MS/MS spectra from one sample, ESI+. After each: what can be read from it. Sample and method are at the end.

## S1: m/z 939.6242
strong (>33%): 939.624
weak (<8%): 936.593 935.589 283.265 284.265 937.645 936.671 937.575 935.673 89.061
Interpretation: Tentative composition C46H92NaO17+. This scan alone may not settle the call. tR 7.2 min.

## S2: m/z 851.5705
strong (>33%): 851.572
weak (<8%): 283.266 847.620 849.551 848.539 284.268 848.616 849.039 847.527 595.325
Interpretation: Tentative composition C42H84NaO15+. This ion alone may not settle the call. tR 7.3 min.

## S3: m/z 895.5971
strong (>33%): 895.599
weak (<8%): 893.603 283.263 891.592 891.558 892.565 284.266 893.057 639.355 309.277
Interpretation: Tentative composition C44H88NaO16+. This ion alone may not settle the call. tR 7.3 min.
